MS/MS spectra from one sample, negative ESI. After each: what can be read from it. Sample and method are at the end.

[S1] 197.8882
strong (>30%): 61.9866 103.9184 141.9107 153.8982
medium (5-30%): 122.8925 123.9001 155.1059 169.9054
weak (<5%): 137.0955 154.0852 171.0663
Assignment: Likely inorganic or metal-containing ion. RT 576 s. CE 30.

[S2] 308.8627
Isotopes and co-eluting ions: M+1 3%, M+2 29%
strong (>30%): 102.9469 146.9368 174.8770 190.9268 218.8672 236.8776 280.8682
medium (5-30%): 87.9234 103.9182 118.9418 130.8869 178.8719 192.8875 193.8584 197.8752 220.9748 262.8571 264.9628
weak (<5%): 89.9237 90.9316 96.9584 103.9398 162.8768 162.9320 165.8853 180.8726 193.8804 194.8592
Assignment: Likely inorganic or metal-containing ion. RT 576 s. CE 30.

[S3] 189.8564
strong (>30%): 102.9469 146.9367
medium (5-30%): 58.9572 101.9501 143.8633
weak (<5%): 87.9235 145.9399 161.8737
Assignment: Likely inorganic or metal-containing ion. The spectrum may be mixed. RT 576 s. CE 30.

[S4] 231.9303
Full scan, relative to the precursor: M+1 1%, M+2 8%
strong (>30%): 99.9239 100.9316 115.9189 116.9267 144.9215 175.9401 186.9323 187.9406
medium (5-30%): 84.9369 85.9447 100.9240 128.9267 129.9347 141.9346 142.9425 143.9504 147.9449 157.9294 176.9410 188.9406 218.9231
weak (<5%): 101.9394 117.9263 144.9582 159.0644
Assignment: Likely inorganic or metal-containing ion. RT 577 s. CE 30.

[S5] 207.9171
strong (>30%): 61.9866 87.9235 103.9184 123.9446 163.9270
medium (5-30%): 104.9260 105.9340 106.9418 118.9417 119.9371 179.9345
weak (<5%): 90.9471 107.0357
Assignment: Likely inorganic or metal-containing ion. The spectrum may be mixed. RT 577 s. CE 30.

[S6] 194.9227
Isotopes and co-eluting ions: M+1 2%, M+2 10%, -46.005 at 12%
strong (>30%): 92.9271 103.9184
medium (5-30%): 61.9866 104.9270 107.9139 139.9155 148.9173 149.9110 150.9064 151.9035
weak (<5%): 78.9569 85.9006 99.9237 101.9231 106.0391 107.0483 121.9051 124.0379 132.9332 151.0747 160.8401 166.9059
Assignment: Likely inorganic or metal-containing ion. RT 577 s. CE 30.

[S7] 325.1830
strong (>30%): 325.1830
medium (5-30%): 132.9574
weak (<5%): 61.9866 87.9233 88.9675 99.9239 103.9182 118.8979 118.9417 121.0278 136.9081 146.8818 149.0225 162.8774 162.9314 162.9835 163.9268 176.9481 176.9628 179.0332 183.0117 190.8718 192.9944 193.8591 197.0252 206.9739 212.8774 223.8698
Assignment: Composition C18H29O3S-; not identified further. A better scan would help confirm this. The spectrum may be mixed. RT 577 s. CE 30.

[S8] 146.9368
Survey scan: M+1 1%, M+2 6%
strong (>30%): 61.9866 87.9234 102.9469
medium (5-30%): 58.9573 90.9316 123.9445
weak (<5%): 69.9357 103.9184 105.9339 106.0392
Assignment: Likely inorganic or metal-containing ion. RT 578 s. CE 30.

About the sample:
Organism: Homo sapiens
Study design: Human colorectal cancer RKO cells stably expressing negative control or SIRT3-targeting shRNA were compared by untargeted metabolomics. Cells were treated with nicotinamide and deprived of pyruvate for 72 h to study how SIRT3 affects cell metabolism.
Genotype: SIRT3 knockdown (shSIRT3)
Material: colorectal cancer cells
Treatment: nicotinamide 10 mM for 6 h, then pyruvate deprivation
Strain: RKO
Method: negative mode, HSS T3 reversed phase
Time: 72 h pyruvate deprivation
Title: SIRT3 induces cell senescence via regulating deacetylation of SLC25A13 in colorectal cancer
